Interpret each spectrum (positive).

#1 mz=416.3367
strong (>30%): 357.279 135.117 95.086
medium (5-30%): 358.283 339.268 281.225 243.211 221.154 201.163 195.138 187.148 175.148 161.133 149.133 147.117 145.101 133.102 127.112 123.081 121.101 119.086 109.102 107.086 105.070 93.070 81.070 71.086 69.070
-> Small ions: 161.133 C12H17+, 149.133 C11H17+, 147.117 C11H15+, 145.101 C11H13+, 135.117 C10H15+, 133.102 C10H13+, 127.112 C8H15O+, 123.081 C8H11O+, 121.101 C9H13+, 119.086 C9H11+, 109.102 C8H13+, 107.086 C8H11+, 105.070 C8H9+, 95.086 C7H11+, 93.070 C7H9+, 81.070 C6H9+, 71.086 C5H11+, 69.070 C5H9+. No formula scored well. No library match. Elutes at 5.3 min.

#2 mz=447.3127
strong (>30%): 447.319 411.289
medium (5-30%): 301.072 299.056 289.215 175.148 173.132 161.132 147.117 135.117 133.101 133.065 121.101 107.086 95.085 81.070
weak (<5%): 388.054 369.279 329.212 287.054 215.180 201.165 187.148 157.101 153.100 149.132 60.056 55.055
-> Small ions: 173.132 C13H17+, 161.132 C12H17+, 157.101 C12H13+, 149.132 C11H17+, 147.117 C11H15+, 135.117 C10H15+, 133.101 C10H13+, 121.101 C9H13+, 107.086 C8H11+, 95.085 C7H11+, 81.070 C6H9+, 55.055 C4H7+. No formula scored well. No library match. Elutes at 5.2 min.

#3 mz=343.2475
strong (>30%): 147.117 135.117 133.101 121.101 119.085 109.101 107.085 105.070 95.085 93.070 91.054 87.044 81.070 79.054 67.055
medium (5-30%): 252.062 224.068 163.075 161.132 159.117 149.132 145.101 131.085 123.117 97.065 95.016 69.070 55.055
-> Likely formula C19H34O5 ([M+H]+, ion C19H35O5+). Elutes at 4.9 min.
Assigned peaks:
  55.055 C4H7+
  67.055 C5H7+
  69.070 C5H9+
  79.054 C6H7+
  81.070 C6H9+
  87.044 C4H7O2+
  91.054 C7H7+
  93.070 C7H9+
  95.085 C7H11+
  97.065 C6H9O+
  105.070 C8H9+
  107.085 C8H11+
  109.101 C8H13+
  119.085 C9H11+
  121.101 C9H13+
  123.117 C9H15+
  131.085 C10H11+
  133.101 C10H13+
  135.117 C10H15+
  145.101 C11H13+ loss of C8H22O5
  147.117 C11H15+ loss of C8H20O5
  149.132 C11H17+ loss of C8H18O5
  159.117 C12H15+ loss of C7H20O5
  161.132 C12H17+ loss of C7H18O5
  163.075 C10H11O2+ loss of C9H24O3

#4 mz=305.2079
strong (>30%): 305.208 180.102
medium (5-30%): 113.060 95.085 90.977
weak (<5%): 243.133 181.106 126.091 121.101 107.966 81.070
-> Small ions: 126.091 C7H12NO+, 113.060 C6H9O2+, 95.085 C7H11+. No formula scored well. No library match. Elutes at 5.3 min.

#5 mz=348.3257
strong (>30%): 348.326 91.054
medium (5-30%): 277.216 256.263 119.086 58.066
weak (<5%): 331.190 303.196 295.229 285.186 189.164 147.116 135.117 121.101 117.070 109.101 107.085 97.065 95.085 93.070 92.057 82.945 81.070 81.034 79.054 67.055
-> Likely formula C23H42NO ([M]+, ion C23H42NO+). Likely class: Benzene and substituted derivatives. Elutes at 5.0 min.
Chance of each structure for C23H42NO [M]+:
  C[N+](C)(CCCCCCCCCCCCCCO)Cc1ccccc1 (in silico) (18%)
  not listed (82%)
Assigned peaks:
  58.066 C3H8N+
  81.034 C5H5O+
  81.070 C6H9+
  91.054 C7H7+
  95.085 C7H11+
  109.101 C8H13+
  117.070 C9H9+
  119.086 C9H11+
  121.101 C9H13+
  135.117 C10H15+
  147.116 C11H15+
  189.164 C14H21+ loss of C9H21NO
  256.263 C16H34NO+ loss of C7H8
  348.326 C23H42NO+ precursor

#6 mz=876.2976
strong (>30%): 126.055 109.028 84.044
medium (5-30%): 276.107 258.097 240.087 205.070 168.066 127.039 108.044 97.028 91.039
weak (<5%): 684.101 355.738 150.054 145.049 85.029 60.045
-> Small ions: 168.066 C8H10NO3+, 127.039 C6H7O3+, 126.055 C6H8NO2+, 108.044 C6H6NO+, 97.028 C5H5O2+, 91.039 C3H7O3+, 84.044 C4H6NO+. No formula scored well. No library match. Elutes at 5.3 min.

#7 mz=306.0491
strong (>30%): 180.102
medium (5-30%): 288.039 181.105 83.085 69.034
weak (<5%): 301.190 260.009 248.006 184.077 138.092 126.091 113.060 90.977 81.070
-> Neutral losses: H2O to 288.039. Small ions: 83.085 C6H11+, 69.034 C4H5O+. Candidate ion formulas, none certain: C11H17ClN3OS2+, score 0.09. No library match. Elutes at 5.0 min.

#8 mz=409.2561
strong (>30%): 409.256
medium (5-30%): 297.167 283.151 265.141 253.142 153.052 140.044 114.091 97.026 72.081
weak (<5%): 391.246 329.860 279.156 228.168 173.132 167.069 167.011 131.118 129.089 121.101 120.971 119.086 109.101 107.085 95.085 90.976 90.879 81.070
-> Neutral losses: H2O to 391.246. Small ions: 131.118 C6H15N2O+, 121.101 C9H13+, 119.086 C9H11+, 109.101 C8H13+, 107.085 C8H11+, 95.085 C7H11+, 81.070 C6H9+, 72.081 C4H10N+. No formula scored well. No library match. Elutes at 5.3 min.

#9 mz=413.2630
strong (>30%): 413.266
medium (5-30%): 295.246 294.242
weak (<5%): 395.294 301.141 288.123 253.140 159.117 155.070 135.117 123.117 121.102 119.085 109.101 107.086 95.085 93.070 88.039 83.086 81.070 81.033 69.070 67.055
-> Small ions: 155.070 C8H11O3+, 135.117 C10H15+, 123.117 C9H15+, 121.102 C9H13+, 119.085 C9H11+, 109.101 C8H13+, 107.086 C8H11+, 95.085 C7H11+, 93.070 C7H9+, 88.039 C3H6NO2+, 81.070 C6H9+, 81.033 C5H5O+, 67.055 C5H7+. No formula scored well. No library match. Elutes at 5.2 min.

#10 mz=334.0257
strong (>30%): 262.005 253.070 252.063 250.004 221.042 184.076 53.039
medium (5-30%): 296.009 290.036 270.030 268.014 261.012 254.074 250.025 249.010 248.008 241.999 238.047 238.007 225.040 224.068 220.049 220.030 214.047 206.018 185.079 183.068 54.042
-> Candidate ion formulas, none certain: C11H13ClN3O5S+, score 0.60. If right, neutral C11H12ClN3O5S, [M+H]+. If C11H13ClN3O5S+: fragments: 296.009 C8H11ClN3O5S+, 290.036 C10H13ClN3O3S+, 268.014 C7H11ClN3O4S+, 262.005 C8H9ClN3O3S+, 250.004 C7H9ClN3O3S+, 249.010 C8H10ClN2O3S+, 241.999 C5H9ClN3O4S+, 220.049 C7H11ClN3O3+, 220.030 C7H11ClN3OS+, 183.068 C9H12ClN2+, 53.039 C4H5+. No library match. Elutes at 5.3 min.

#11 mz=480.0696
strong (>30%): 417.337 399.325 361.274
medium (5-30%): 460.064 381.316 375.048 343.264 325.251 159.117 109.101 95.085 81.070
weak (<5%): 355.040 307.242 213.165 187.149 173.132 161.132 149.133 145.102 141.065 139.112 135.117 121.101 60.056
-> Neutral losses: HF to 460.064. Small ions: 159.117 C12H15+, 109.101 C8H13+, 95.085 C7H11+, 81.070 C6H9+. No formula scored well. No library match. Elutes at 5.3 min.

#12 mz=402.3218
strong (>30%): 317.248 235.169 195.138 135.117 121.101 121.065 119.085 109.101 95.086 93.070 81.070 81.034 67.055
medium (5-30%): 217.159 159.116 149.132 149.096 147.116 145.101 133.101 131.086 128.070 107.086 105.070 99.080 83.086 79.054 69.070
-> Candidate ion formulas, none certain: C22H44NO5+, score 0.73. If C22H44NO5+: fragments: 317.248 C21H33O2+, 217.159 C15H21O+, 195.138 C12H19O2+, 159.116 C12H15+, 149.132 C11H17+, 149.096 C10H13O+, 147.116 C11H15+, 145.101 C11H13+, 135.117 C10H15+, 133.101 C10H13+, 131.086 C10H11+, 121.101 C9H13+, 121.065 C8H9O+, 119.085 C9H11+, 109.101 C8H13+, 107.086 C8H11+, 105.070 C8H9+, 99.080 C6H11O+, 95.086 C7H11+, 93.070 C7H9+, 83.086 C6H11+, 81.070 C6H9+, 81.034 C5H5O+, 79.054 C6H7+, 69.070 C5H9+, 67.055 C5H7+. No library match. Elutes at 5.1 min.

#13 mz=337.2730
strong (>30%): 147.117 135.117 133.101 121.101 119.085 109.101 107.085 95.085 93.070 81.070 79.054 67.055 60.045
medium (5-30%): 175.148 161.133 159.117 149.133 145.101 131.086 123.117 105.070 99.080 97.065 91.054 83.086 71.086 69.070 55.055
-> Likely formula C21H36O3 ([M+H]+, ion C21H37O3+). Elutes at 5.0 min.
Assigned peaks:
  55.055 C4H7+
  67.055 C5H7+
  69.070 C5H9+
  71.086 C5H11+
  79.054 C6H7+
  81.070 C6H9+
  83.086 C6H11+
  91.054 C7H7+
  93.070 C7H9+
  95.085 C7H11+
  97.065 C6H9O+
  99.080 C6H11O+
  105.070 C8H9+
  107.085 C8H11+
  109.101 C8H13+
  119.085 C9H11+
  121.101 C9H13+
  123.117 C9H15+
  131.086 C10H11+
  133.101 C10H13+
  135.117 C10H15+
  145.101 C11H13+ loss of C10H24O3
  147.117 C11H15+ loss of C10H22O3
  149.133 C11H17+ loss of C10H20O3
  159.117 C12H15+ loss of C9H22O3
  161.133 C12H17+ loss of C9H20O3
  175.148 C13H19+ loss of C8H18O3

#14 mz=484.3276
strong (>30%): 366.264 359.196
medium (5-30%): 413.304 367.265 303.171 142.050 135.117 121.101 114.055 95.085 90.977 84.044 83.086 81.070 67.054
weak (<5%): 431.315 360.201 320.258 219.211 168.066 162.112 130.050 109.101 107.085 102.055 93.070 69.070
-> Small ions: 142.050 C6H8NO3+, 135.117 C10H15+, 121.101 C9H13+, 114.055 C5H8NO2+, 95.085 C7H11+, 84.044 C4H6NO+, 83.086 C6H11+, 81.070 C6H9+, 67.054 C5H7+. No formula scored well. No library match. Elutes at 5.2 min.

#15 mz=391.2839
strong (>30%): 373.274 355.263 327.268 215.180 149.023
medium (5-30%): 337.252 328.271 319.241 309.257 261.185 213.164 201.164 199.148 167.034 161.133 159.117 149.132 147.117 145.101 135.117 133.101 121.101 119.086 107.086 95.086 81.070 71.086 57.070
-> [M+H]+ of C24H38O4; probably 12-Ketolithocholic acid, CC(CCC(=O)O)C1CCC2C3CCC4CC(O)CCC4(C)C3CC(=O)C12C or a near isomer. Likely class: Steroids and steroid derivatives. Elutes at 5.2 min.
Chance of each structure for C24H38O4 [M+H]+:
  12-Ketolithocholic acid, CC(CCC(=O)O)C1CCC2C3CCC4CC(O)CCC4(C)C3CC(=O)C12C (38%)
  7beta-Hydroxy-12-oxo-5beta-cholan-24-oic Acid, CC(CCC(=O)O)C1CCC2C3C(O)CC4CCCCC4(C)C3CC(=O)C12C (7%)
  3beta-Hydroxy-11-oxo-5beta-cholan-24-oic Acid, CC(CCC(=O)O)C1CCC2C3CCC4CC(O)CCC4(C)C3C(=O)CC12C (7%)
  CCCC(C)C1C(=O)C(O)C2C3CCC4CCCCC4(C(=O)O)C3CCC12C (6%)
  CC(CCC(=O)O)C1CCC2C3CCC4CCCCC4(C)C3C(O)C(=O)C12C (in silico) (3%)
  not listed (39%)
Assigned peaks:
  57.070 C4H9+
  71.086 C5H11+
  81.070 C6H9+
  95.086 C7H11+
  107.086 C8H11+
  119.086 C9H11+
  121.101 C9H13+
  133.101 C10H13+
  135.117 C10H15+
  145.101 C11H13+
  147.117 C11H15+
  149.023 C8H5O3+
  149.132 C11H17+
  159.117 C12H15+
  161.133 C12H17+
  167.034 C8H7O4+
  199.148 C15H19+ loss of C9H20O4
  201.164 C15H21+ loss of C9H18O4
  213.164 C16H21+ loss of C8H18O4
  215.180 C16H23+ loss of C8H16O4
  261.185 C17H25O2+ loss of C7H14O2
  309.257 C23H33+ loss of CH6O4
  319.241 C24H31+ loss of H8O4
  327.268 C23H35O+ loss of CH2O2 + H2O
  337.252 C24H33O+ loss of 3 H2O
  355.263 C24H35O2+ loss of 2 H2O
  373.274 C24H37O3+ loss of H2O

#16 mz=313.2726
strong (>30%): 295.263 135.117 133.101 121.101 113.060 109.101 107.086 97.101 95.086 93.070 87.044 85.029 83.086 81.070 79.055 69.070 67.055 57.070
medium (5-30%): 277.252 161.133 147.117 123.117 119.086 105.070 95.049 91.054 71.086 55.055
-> Tentatively the lipid FA 18:1;O methyl ester (C19H36O3, [M+H]+). Elutes at 5.2 min.
Assigned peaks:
  55.055 C4H7+
  57.070 C4H9+
  67.055 C5H7+
  69.070 C5H9+
  71.086 C5H11+
  79.055 C6H7+
  81.070 C6H9+
  83.086 C6H11+
  85.029 C4H5O2+
  87.044 C4H7O2+
  91.054 C7H7+
  93.070 C7H9+
  95.049 C6H7O+
  95.086 C7H11+
  97.101 C7H13+
  105.070 C8H9+
  107.086 C8H11+
  109.101 C8H13+
  113.060 C6H9O2+
  119.086 C9H11+ loss of C10H26O3
  121.101 C9H13+ loss of C10H24O3
  123.117 C9H15+ loss of C10H22O3
  133.101 C10H13+ loss of C9H24O3
  135.117 C10H15+ loss of C9H22O3
  147.117 C11H15+ loss of C8H22O3
  161.133 C12H17+ loss of C7H20O3
  277.252 C19H33O+ loss of 2 H2O
  295.263 C19H35O2+ loss of H2O

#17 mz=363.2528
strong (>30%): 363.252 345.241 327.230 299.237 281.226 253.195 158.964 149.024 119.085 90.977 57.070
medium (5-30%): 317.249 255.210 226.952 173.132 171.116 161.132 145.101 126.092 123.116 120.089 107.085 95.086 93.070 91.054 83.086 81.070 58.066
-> Likely formula C22H34O4 ([M+H]+, ion C22H35O4+). Likely class: Steroids and steroid derivatives. Elutes at 5.0 min.
Chance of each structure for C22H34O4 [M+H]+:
  CC(C(=O)O)C1CCC2C3CCC4CC(O)CCC4(C)C3C(=O)CC12C (8%)
  Lycopersiconolide, CC1(O)C(=O)OC2CC3C4CCC5CC(O)CCC5(C)C4CCC3(C)C21 (3%)
  not listed (89%)
Assigned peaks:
  57.070 C4H9+
  81.070 C6H9+
  83.086 C6H11+
  91.054 C7H7+
  93.070 C7H9+
  95.086 C7H11+
  107.085 C8H11+
  119.085 C9H11+
  123.116 C9H15+
  145.101 C11H13+
  149.024 C8H5O3+
  161.132 C12H17+
  171.116 C13H15+ loss of C9H20O4
  173.132 C13H17+ loss of C9H18O4
  253.195 C19H25+ loss of C3H10O4
  255.210 C19H27+ loss of C3H8O4
  281.226 C21H29+ loss of CH6O4
  299.237 C21H31O+ loss of CH2O2 + H2O
  317.249 C21H33O2+ loss of CH2O2
  327.230 C22H31O2+ loss of 2 H2O
  345.241 C22H33O3+ loss of H2O
  363.252 C22H35O4+ precursor

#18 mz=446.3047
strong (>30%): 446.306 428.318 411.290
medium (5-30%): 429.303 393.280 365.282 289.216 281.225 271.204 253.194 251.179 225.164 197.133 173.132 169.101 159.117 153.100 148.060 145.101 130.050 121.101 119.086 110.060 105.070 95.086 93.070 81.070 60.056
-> Small ions: 173.132 C13H17+, 169.101 C13H13+, 159.117 C12H15+, 145.101 C11H13+, 130.050 C5H8NO3+, 121.101 C9H13+, 119.086 C9H11+, 110.060 C6H8NO+, 105.070 C8H9+, 95.086 C7H11+, 93.070 C7H9+, 81.070 C6H9+. No formula scored well. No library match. Elutes at 4.9 min.

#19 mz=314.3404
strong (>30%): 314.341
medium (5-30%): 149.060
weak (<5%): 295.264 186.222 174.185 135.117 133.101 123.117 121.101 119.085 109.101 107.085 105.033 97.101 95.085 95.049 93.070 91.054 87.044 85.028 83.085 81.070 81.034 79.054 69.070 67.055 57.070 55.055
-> Small ions: 174.185 C10H24NO+, 109.101 C8H13+, 107.085 C8H11+, 97.101 C7H13+, 95.085 C7H11+, 93.070 C7H9+, 91.054 C7H7+, 87.044 C4H7O2+, 85.028 C4H5O2+, 83.085 C6H11+, 81.070 C6H9+, 81.034 C5H5O+, 79.054 C6H7+, 69.070 C5H9+, 67.055 C5H7+, 57.070 C4H9+, 55.055 C4H7+. No formula scored well. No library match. Elutes at 5.2 min.

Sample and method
Species: Homo sapiens
Mass spectrometer: Q Exactive
Sample metadata: treatment: stored dry (no buffer); method: C18 RP UHPLC positive, Q Exactive; material: stool
Title: Neurogerm Core buffer-stored samples.
Tags: GNPS, Metabolomics, Stool, Feces, Buffered, Optimization
MassIVE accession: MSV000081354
